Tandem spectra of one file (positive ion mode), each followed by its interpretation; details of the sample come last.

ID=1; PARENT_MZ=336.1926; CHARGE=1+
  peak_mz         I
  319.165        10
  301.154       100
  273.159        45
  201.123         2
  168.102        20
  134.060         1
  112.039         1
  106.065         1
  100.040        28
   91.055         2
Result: Ion formula probably C17H26N3O4+. Estimated probability 0.51. RT 4.0 min.
Annotated peaks: m/z 100.040 C4H6NO2+; m/z 168.102 C9H14NO2+; m/z 273.159 C16H21N2O2+ loss of CH5NO2; m/z 301.154 C17H21N2O3+ loss of H2O + NH3; m/z 319.165 C17H23N2O4+ loss of NH3

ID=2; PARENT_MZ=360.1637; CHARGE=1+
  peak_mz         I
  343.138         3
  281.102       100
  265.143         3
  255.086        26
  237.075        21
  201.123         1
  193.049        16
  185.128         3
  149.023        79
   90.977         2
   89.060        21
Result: [M+NH4]+ of C16H22O8; a weak lead is bis[2-(2-hydroxyethoxy)ethyl] benzene-1,3-dicarboxylate, O=C(OCCOCCO)c1cccc(C(=O)OCCOCCO)c1 or something close to it. Likely class: Benzene and substituted derivatives. Estimated probability 0.51. RT 4.1 min.
Annotated peaks: m/z 89.060 C4H9O2+; m/z 149.023 C8H5O3+; m/z 193.049 C10H9O4+; m/z 255.086 C12H15O6+; m/z 281.102 C14H17O6+ loss of C2H9NO2
Chance of each structure for C16H22O8 [M+NH4]+: bis[2-(2-hydroxyethoxy)ethyl] benzene-1,4-dicarboxylate, O=C(OCCOCCO)c1ccc(C(=O)OCCOCCO)cc1, p=30%; bis[2-(2-hydroxyethoxy)ethyl] benzene-1,3-dicarboxylate, O=C(OCCOCCO)c1cccc(C(=O)OCCOCCO)c1, p=28%; bis[2-(2-hydroxyethoxy)ethyl] benzene-1,2-dicarboxylate, O=C(OCCOCCO)c1ccccc1C(=O)OCCOCCO, p=4%; none of these, p=38%

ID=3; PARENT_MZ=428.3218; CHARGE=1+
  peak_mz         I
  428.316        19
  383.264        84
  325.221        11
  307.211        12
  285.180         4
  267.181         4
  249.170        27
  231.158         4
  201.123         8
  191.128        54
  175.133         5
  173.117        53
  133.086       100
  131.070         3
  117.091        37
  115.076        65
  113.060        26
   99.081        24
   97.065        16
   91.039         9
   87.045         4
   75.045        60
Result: Ion formula probably C20H46NO8+. The call may need more than this one scan. Estimated probability 0.56. RT 4.1 min.
Annotated peaks: m/z 75.045 C3H7O2+; m/z 87.045 C4H7O2+; m/z 91.039 C3H7O3+; m/z 97.065 C6H9O+; m/z 99.081 C6H11O+; m/z 113.060 C6H9O2+; m/z 115.076 C6H11O2+; m/z 117.091 C6H13O2+; m/z 133.086 C6H13O3+; m/z 173.117 C9H17O3+; m/z 175.133 C9H19O3+; m/z 191.128 C9H19O4+; m/z 231.158 C12H23O4+; m/z 325.221 C15H33O7+; m/z 383.264 C18H39O8+ loss of C2H7N

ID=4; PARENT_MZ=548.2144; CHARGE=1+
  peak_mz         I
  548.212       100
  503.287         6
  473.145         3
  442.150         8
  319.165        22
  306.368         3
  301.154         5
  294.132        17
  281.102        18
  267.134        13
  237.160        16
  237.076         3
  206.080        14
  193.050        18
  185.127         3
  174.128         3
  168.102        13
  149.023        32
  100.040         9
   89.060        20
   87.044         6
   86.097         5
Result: By mass alone: 89.060 C4H9O2+, 87.044 C4H7O2+, 86.097 C5H12N+. Ranked ion formulas (unconfirmed): C27H34NO11+, score 0.15. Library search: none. RT 4.1 min.

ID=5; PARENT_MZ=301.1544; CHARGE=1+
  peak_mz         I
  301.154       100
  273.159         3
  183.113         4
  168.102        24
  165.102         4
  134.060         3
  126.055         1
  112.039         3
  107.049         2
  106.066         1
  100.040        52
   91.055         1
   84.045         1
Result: [M+Na]+ of C15H22N2O3; best candidate, uncertain: N-(5-acetamidopentyl)-N-hydroxy-2-phenylacetamide, CC(=O)NCCCCCN(O)C(=O)Cc1ccccc1. Likely class: Benzene and substituted derivatives. Another ion of the same compound would help confirm this. Estimated probability 0.68. RT 4.1 min.
Annotated peaks: m/z 100.040 C4H6NO2+; m/z 112.039 C5H6NO2+; m/z 134.060 C8H8NO+; m/z 273.159 C14H22N2NaO2+ loss of CO; m/z 301.154 C15H22N2NaO3+ precursor

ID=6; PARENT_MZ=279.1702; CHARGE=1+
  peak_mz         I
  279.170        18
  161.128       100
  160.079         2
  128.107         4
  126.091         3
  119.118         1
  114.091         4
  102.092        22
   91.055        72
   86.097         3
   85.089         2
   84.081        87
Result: [M+H]+ of C15H22N2O3, probably N-(5-acetamidopentyl)-N-hydroxy-2-phenylacetamide, CC(=O)NCCCCCN(O)C(=O)Cc1ccccc1. Likely class: Benzene and substituted derivatives. Estimated probability 0.74. RT 4.1 min.
Annotated peaks: m/z 84.081 C5H10N+; m/z 91.055 C7H7+ benzyl/tropylium; m/z 102.092 C5H12NO+ (piece *CCCNC(C)=O); m/z 114.091 C6H12NO+ (piece *CCCCNC(C)=O); m/z 161.128 C7H17N2O2+ (piece *N(O)CCCCCNC(C)=O); m/z 279.170 C15H23N2O3+ precursor
Chance of each structure for C15H22N2O3 [M+H]+: N-(5-acetamidopentyl)-N-hydroxy-2-phenylacetamide, CC(=O)NCCCCCN(O)C(=O)Cc1ccccc1, p=74%; none of these, p=26%

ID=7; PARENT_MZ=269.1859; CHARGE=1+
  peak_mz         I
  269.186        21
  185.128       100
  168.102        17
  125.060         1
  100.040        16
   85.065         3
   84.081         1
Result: Ranked ion formulas (unconfirmed): C14H25N2O3+, score 0.77. If right, neutral C14H24N2O3, [M+H]+. Assuming C14H25N2O3+: assigned ions: 185.128 C9H17N2O2+, 168.102 C9H14NO2+, 100.040 C4H6NO2+. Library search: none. RT 4.1 min.

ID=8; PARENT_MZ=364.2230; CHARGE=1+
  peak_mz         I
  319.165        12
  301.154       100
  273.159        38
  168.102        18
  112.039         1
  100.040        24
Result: Mass differences fit C2H7N to 319.165, C3H9NO2 to 273.159. Ranked ion formulas (unconfirmed): C19H30N3O4+, score 0.32. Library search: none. RT 4.1 min.

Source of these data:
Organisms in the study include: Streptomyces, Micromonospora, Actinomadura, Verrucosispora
MS platform: Q Exactive
Study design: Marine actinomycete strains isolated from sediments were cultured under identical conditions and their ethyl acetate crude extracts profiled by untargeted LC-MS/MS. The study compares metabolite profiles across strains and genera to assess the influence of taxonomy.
This injection: time: 7 days; method: Q Exactive, C18, positive mode; medium: medium A1; material: bacterial culture crude extract; strain: PTE-009; extract: ethyl acetate
Study: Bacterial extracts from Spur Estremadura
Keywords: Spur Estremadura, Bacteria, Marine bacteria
